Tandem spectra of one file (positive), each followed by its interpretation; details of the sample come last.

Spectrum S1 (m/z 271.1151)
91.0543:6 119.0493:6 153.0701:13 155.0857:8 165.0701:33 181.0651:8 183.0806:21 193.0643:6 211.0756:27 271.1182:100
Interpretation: Reads as calcium adduct ion (CaC11H23N2OS+). (p = 0.51). Retention time: 509 s.

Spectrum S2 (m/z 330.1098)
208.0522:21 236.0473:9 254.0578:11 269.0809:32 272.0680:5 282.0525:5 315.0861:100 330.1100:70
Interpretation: Ranked ion formulas (unconfirmed): C14H21NO6P+, score 0.56. If C14H21NO6P+: main product ions: 282.0525 C12H13NO5P+, 272.0680 C11H15NO5P+, 254.0578 C11H13NO4P+, 236.0473 C11H11NO3P+. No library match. Retention time: 521 s.

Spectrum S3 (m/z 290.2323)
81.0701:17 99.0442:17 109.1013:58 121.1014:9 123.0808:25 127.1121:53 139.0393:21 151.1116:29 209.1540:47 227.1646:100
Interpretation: C15H32NO4+; most likely C15H28O4 as [M+NH4]+. No structure assigned. (p = 0.83). Retention time: 531 s.
Peaks:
  227.1646: C13H23O3+ loss of C2H9NO
  209.1540: C13H21O2+ loss of C2H11NO2
  151.1116: C10H15O+
  127.1121: C8H15O+
  123.0808: C8H11O+
  121.1014: C9H13+
  109.1013: C8H13+
  99.0442: C5H7O2+
  81.0701: C6H9+

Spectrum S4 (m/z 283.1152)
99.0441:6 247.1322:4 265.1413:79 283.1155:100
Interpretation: Ion formula probably C12H20NaO6+. This scan alone may not settle the call. Retention time: 502 s.

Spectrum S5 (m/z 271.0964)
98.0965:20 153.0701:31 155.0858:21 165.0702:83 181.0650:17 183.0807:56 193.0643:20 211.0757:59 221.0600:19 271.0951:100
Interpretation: Precursor loses C2H4O2 to 211.0757. Low-mass fragments fit 155.0858 C12H11+, 98.0965 C6H12N+. No confident formula. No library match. Retention time: 504 s.

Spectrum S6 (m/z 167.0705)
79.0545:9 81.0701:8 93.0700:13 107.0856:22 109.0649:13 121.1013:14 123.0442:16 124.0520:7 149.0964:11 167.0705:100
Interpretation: C9H11O3+; most likely C9H10O3 as [M+H]+. No structure assigned. (p = 0.85). Retention time: 496 s.
Peaks:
  167.0705: precursor
  124.0520: C7H8O2+•
  123.0442: C7H7O2+ loss of C2H4O
  109.0649: C7H9O+ loss of C2H2O2
  93.0700: C7H9+ loss of C2H2O3
  81.0701: C6H9+ loss of C3H2O3
  79.0545: C6H7+ loss of C3H4O3

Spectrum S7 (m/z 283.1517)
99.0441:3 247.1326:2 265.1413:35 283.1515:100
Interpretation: C13H24NaO5+; most likely C13H24O5 as [M+Na]+. No structure assigned. (p = 0.81). Retention time: 502 s.
Peaks:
  283.1515: precursor
  265.1413: C13H22NaO4+ loss of H2O
  99.0441: C5H7O2+

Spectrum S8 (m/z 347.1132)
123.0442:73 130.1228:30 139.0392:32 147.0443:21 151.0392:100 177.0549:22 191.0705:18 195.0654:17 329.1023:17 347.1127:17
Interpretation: C18H19O7+; most likely C18H18O7 as [M+H]+. No structure assigned. (p = 0.74). Retention time: 512 s.
Peaks:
  347.1127: precursor
  329.1023: C18H17O6+ loss of H2O
  195.0654: C10H11O4+
  191.0705: C11H11O3+
  177.0549: C10H9O3+
  151.0392: C8H7O3+
  147.0443: C9H7O2+
  139.0392: C7H7O3+
  123.0442: C7H7O2+

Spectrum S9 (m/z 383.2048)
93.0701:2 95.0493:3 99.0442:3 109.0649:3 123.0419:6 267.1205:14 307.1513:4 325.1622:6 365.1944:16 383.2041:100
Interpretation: Precursor loses H2O to 365.1944. Low-mass fragments fit 109.0649 C7H9O+, 99.0442 C5H7O2+, 95.0493 C6H7O+, 93.0701 C7H9+. Ranked ion formulas (unconfirmed): C18H32NaO7+, score 0.24. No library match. Retention time: 530 s.

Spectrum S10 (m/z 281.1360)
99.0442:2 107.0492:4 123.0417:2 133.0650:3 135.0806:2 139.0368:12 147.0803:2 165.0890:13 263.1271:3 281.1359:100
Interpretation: Ion formula probably C13H22NaO5+. This scan alone may not settle the call. (p = 0.79). Retention time: 524 s.
Peaks:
  281.1359: precursor
  165.0890: C8H14NaO2+
  147.0803: C10H11O+
  139.0368: C5H8NaO3+
  135.0806: C9H11O+
  133.0650: C9H9O+
  123.0417: C5H8NaO2+
  107.0492: C7H7O+
  99.0442: C5H7O2+

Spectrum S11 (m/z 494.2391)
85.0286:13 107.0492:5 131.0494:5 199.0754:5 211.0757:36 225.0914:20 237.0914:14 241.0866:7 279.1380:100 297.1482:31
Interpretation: C25H36NO9+; most likely C25H32O9 as [M+NH4]+. No structure assigned. (p = 0.98). Retention time: 504 s.
Peaks:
  297.1482: C19H21O3+
  241.0866: C15H13O3+
  237.0914: C16H13O2+
  225.0914: C15H13O2+
  211.0757: C14H11O2+
  199.0754: C13H11O2+
  131.0494: C9H7O+
  107.0492: C7H7O+
  85.0286: C4H5O2+

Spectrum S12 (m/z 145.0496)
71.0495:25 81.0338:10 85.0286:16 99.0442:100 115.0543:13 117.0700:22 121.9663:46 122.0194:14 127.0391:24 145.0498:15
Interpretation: The ion is C6H9O4+. This scan alone may not settle the call. (p = 0.98). Retention time: 526 s.
Peaks:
  145.0498: precursor
  127.0391: C6H7O3+ loss of H2O
  99.0442: C5H7O2+ loss of CH2O2
  85.0286: C4H5O2+ loss of C2H4O2
  81.0338: C5H5O+ loss of CH2O2 + H2O
  71.0495: C4H7O+ loss of C2H2O3

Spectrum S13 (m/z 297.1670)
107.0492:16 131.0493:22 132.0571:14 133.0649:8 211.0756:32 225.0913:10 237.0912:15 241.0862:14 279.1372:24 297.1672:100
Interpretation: Reads as calcium adduct ion (CaC14H29N2S+). (p = 0.52). Retention time: 503 s.

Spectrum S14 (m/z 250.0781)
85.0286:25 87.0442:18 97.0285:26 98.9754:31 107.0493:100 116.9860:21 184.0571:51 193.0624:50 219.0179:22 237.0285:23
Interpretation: Low-mass fragments fit 97.0285 C5H5O2+, 87.0442 C4H7O2+, 85.0286 C4H5O2+. No confident formula. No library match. Retention time: 496 s.

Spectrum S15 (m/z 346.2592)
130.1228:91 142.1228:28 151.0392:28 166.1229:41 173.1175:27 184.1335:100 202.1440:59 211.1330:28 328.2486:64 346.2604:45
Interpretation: C18H36NO5+; most likely C18H35NO5 as [M+H]+. No structure assigned. This scan alone may not settle the call. (p = 0.72). Retention time: 514 s.
Peaks:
  346.2604: precursor
  328.2486: C18H34NO4+ loss of H2O
  202.1440: C10H20NO3+
  184.1335: C10H18NO2+
  173.1175: C9H17O3+
  166.1229: C10H16NO+
  151.0392: C8H7O3+
  142.1228: C8H16NO+
  130.1228: C7H16NO+

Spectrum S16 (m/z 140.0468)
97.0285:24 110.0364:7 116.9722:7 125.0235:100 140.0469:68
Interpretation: Low-mass fragments fit 125.0235 C6H5O3+, 97.0285 C5H5O2+. Ranked ion formulas (unconfirmed): C3H11NO3P+, score 0.38. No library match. Retention time: 516 s.

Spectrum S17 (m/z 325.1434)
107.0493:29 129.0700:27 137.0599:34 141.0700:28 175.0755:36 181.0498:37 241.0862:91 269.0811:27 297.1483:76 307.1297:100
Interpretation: C20H21O4+; most likely C20H20O4 as [M+H]+. No structure assigned. (p = 0.85). Retention time: 503 s.
Peaks:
  297.1483: C19H21O3+ loss of CO
  269.0811: C16H13O4+ loss of C4H8
  241.0862: C15H13O3+ loss of C5H8O
  181.0498: C9H9O4+
  175.0755: C11H11O2+
  141.0700: C11H9+
  137.0599: C8H9O2+
  129.0700: C10H9+
  107.0493: C7H7O+

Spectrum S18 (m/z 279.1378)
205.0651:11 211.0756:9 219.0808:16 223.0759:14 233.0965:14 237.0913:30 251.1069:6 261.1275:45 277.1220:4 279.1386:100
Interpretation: C19H19O2+; most likely C19H18O2 as [M+H]+. No structure assigned. (p = 0.79). Retention time: 514 s.
Peaks:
  279.1386: precursor
  261.1275: C19H17O+ loss of H2O
  251.1069: C17H15O2+ loss of C2H4
  237.0913: C16H13O2+ loss of C3H6
  233.0965: C17H13O+ loss of C2H6O
  223.0759: C15H11O2+ loss of C4H8
  219.0808: C16H11O+ loss of C3H8O
  211.0756: C14H11O2+ loss of C5H8
  205.0651: C15H9O+ loss of C4H10O

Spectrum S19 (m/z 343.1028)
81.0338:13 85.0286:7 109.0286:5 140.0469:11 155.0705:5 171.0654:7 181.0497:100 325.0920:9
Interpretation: Tentatively COc1cc(C(=O)OCC2OC(O)C(O)C(O)C2O)cc(OC)c1O or a related isomer (C15H20O10, [M+H-H2O]+). (p = 0.59). Retention time: 515 s.
Candidates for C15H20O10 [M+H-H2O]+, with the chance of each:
  COc1cc(C(=O)OCC2OC(O)C(O)C(O)C2O)cc(OC)c1O (59%)
  Benzoic acid + 1O, 2MeO, O-Hex, COc1cc(C(=O)OC2OC(CO)C(O)C(O)C2O)cc(OC)c1O (5%)
  none of these (36%)
Peaks:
  325.0920: C15H17O8+ loss of H2O
  181.0497: C9H9O4+
  171.0654: C8H11O4+
  155.0705: C8H11O3+
  140.0469: C7H8O3+•
  109.0286: C6H5O2+
  85.0286: C4H5O2+
  81.0338: C5H5O+

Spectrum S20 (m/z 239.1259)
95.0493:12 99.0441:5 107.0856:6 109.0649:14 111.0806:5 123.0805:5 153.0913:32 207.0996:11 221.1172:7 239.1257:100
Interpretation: Ion formula probably C11H20NaO4+. This spectrum alone may not be enough to confirm it. (p = 0.69). Retention time: 523 s.
Peaks:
  239.1257: precursor
  207.0996: C10H16NaO3+ loss of CH4O
  153.0913: C9H13O2+ loss of C2H7NaO2
  123.0805: C8H11O+
  111.0806: C7H11O+
  109.0649: C7H9O+
  107.0856: C8H11+
  99.0441: C5H7O2+
  95.0493: C6H7O+

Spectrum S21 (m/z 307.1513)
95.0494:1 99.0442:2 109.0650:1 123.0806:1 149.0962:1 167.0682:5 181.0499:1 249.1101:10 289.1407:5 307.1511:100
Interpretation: C15H24NaO5+; most likely C15H24O5 as [M+Na]+. No structure assigned. (p = 0.77). Retention time: 523 s.
Peaks:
  307.1511: precursor
  289.1407: C15H22NaO4+ loss of H2O
  249.1101: C12H18NaO4+ loss of C3H6O
  181.0499: C9H9O4+
  167.0682: C7H12NaO3+
  149.0962: C10H13O+
  123.0806: C8H11O+
  109.0650: C7H9O+
  99.0442: C5H7O2+
  95.0494: C6H7O+

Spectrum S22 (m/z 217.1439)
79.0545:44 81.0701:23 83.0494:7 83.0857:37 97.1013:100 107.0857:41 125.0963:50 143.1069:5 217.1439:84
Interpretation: A weak lead: MG 8:0;O, C11H22O5, [M+H-H2O]+. (p = 0.70). Retention time: 512 s.
Peaks:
  217.1439: precursor
  143.1069: C8H15O2+ loss of C3H6O2
  125.0963: C8H13O+ loss of C3H8O3
  107.0857: C8H11+
  97.1013: C7H13+
  83.0857: C6H11+
  83.0494: C5H7O+
  81.0701: C6H9+
  79.0545: C6H7+

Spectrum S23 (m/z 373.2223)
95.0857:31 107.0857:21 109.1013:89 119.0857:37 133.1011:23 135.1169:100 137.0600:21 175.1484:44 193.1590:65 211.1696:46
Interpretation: C19H33O7+; most likely C19H32O7 as [M+H]+. No structure assigned. (p = 0.93). Retention time: 528 s.
Candidates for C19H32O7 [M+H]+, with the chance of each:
  CC1=CC(=O)CC(C)(C)C1CCC(C)OC1OC(CO)C(O)C(O)C1O (12%)
  none of these (88%)
Peaks:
  211.1696: C13H23O2+
  193.1590: C13H21O+
  175.1484: C13H19+
  137.0600: C8H9O2+
  135.1169: C10H15+
  133.1011: C10H13+
  119.0857: C9H11+
  109.1013: C8H13+
  107.0857: C8H11+
  95.0857: C7H11+

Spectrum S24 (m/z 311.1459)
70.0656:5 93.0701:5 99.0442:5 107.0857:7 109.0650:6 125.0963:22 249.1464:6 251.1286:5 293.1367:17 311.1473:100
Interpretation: Precursor loses H2O to 293.1367. Low-mass fragments fit 125.0963 C8H13O+, 109.0650 C7H9O+, 107.0857 C8H11+, 99.0442 C5H7O2+, 93.0701 C7H9+, 70.0656 C4H8N+. No confident formula. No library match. Retention time: 525 s.

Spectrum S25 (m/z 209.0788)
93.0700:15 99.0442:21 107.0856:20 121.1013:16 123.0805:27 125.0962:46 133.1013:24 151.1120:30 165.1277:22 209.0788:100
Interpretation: C9H14NaO4+; most likely C9H14O4 as [M+Na]+. No structure assigned. This ion alone may not settle the call. (p = 0.84). Retention time: 513 s.
Peaks:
  209.0788: precursor
  125.0962: C8H13O+ loss of CHNaO3
  123.0805: C8H11O+ loss of CH3NaO3
  107.0856: C8H11+
  99.0442: C5H7O2+
  93.0700: C7H9+

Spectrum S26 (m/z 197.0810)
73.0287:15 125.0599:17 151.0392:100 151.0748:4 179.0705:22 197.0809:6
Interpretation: [M+H]+ of C10H12O4; best candidate, uncertain: beta-Hydroxypropiovanillone, COc1cc(C(=O)CCO)ccc1O. (p = 0.58). Retention time: 500 s.
Candidates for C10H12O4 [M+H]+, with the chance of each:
  beta-Hydroxypropiovanillone, COc1cc(C(=O)CCO)ccc1O (58%)
  3-hydroxy-1-(3-hydroxy-4-methoxyphenyl)propan-1-one, COc1ccc(C(=O)CCO)cc1O (3%)
  none of these (39%)
Peaks:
  197.0809: precursor
  179.0705: C10H11O3+ loss of H2O
  151.0748: C9H11O2+ loss of CH2O2
  151.0392: C8H7O3+ loss of C2H6O
  125.0599: C7H9O2+ loss of C3H4O2
  73.0287: C3H5O2+

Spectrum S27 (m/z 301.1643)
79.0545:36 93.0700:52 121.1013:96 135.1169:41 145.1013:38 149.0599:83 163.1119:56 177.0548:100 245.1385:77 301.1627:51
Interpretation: Precursor loses C6H12O6 to 121.1013. Low-mass fragments fit 163.1119 C11H15O+, 135.1169 C10H15+, 121.1013 C9H13+, 93.0700 C7H9+, 79.0545 C6H7+. Ranked ion formulas (unconfirmed): C15H25O6+, score 0.38. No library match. Retention time: 530 s.

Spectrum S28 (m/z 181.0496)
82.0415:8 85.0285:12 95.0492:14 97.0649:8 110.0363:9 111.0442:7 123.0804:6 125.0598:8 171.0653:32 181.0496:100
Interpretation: The ion is C9H9O4+. (p = 1.00). Retention time: 498 s.
Peaks:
  181.0496: precursor
  125.0598: C7H9O2+ loss of C2O2
  111.0442: C6H7O2+ loss of C3H2O2
  110.0363: C6H6O2+•
  97.0649: C6H9O+ loss of C3O3
  95.0492: C6H7O+ loss of C3H2O3
  85.0285: C4H5O2+ loss of C5H4O2

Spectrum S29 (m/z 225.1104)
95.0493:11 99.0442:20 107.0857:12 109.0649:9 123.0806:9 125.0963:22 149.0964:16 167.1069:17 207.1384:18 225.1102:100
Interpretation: Ion formula probably C10H18NaO4+. This spectrum alone may not be enough to confirm it. (p = 0.64). Retention time: 527 s.
Peaks:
  225.1102: precursor
  167.1069: C10H15O2+ loss of H3NaO2
  149.0964: C10H13O+ loss of H5NaO3
  125.0963: C8H13O+
  123.0806: C8H11O+
  109.0649: C7H9O+
  107.0857: C8H11+
  99.0442: C5H7O2+
  95.0493: C6H7O+

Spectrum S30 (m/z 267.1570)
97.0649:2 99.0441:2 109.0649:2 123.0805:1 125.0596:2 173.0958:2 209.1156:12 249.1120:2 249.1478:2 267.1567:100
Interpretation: Ion formula probably C13H24NaO4+. This spectrum alone may not be enough to confirm it. (p = 0.67). Retention time: 499 s.
Peaks:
  267.1567: precursor
  209.1156: C10H18NaO3+ loss of C3H6O
  125.0596: C7H9O2+
  123.0805: C8H11O+
  109.0649: C7H9O+
  99.0441: C5H7O2+
  97.0649: C6H9O+

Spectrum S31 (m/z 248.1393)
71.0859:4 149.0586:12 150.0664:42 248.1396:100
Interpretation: [M+H]+ of C13H17N3O2; best candidate, uncertain: 3,N4-4-Oxo-(2E)-nonenal-cytosine, CCCCCC(=O)Cc1cnc2cc[nH]c(=O)n12. (p = 0.51). Retention time: 520 s.
Candidates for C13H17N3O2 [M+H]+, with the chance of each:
  3,N4-4-Oxo-(2E)-nonenal-cytosine, CCCCCC(=O)Cc1cnc2cc[nH]c(=O)n12 (51%)
  N-(2-oxo-1,3-dihydrobenzimidazol-5-yl)hexanamide, CCCCCC(=O)Nc1ccc2[nH]c(=O)[nH]c2c1 (5%)
  none of these (44%)
Peaks:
  248.1396: precursor
  150.0664: C7H8N3O+ loss of C6H10O
  149.0586: C7H7N3O+•
  71.0859: C5H11+

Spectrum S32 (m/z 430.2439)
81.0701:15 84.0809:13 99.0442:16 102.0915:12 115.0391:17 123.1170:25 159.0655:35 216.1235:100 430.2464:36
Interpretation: [M+H]+ of C21H35NO8, probably COC(=O)CCC(=O)OCCN1C(C)(C)CC(OC(=O)CCC(=O)OC)CC1(C)C. (p = 0.77). Retention time: 497 s.
Candidates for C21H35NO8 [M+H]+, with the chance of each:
  COC(=O)CCC(=O)OCCN1C(C)(C)CC(OC(=O)CCC(=O)OC)CC1(C)C (77%)
  none of these (23%)
Peaks:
  430.2464: precursor
  216.1235: C10H18NO4+
  159.0655: C7H11O4+ (piece *CCOC(=O)CCC(=O)OC)
  123.1170: C9H15+
  115.0391: C5H7O3+ (piece *C(=O)CCC(=O)OC)
  102.0915: C5H12NO+
  99.0442: C5H7O2+
  84.0809: C5H10N+ tetrahydropyridinium (piperidine type)
  81.0701: C6H9+

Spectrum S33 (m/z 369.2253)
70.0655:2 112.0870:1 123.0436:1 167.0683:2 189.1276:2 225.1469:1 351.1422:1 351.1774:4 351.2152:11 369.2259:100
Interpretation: Precursor loses H2O to 351.2152. Low-mass fragments fit 112.0870 C5H10N3+, 70.0655 C4H8N+. No confident formula. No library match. Retention time: 496 s.

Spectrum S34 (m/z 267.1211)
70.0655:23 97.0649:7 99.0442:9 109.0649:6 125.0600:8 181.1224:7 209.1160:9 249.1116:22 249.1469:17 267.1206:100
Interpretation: Precursor loses H2O to 249.1116. Low-mass fragments fit 125.0600 C7H9O2+, 109.0649 C7H9O+, 99.0442 C5H7O2+, 97.0649 C6H9O+, 70.0655 C4H8N+. No confident formula. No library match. Retention time: 513 s.

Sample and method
Organism: Solanum lycopersicum
MS platform: Q Exactive
Extract: methanol-water (1:1)
Method: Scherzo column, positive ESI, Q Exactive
Material: Locular Tissue
Study: Tomato Endophyte Positive Mode
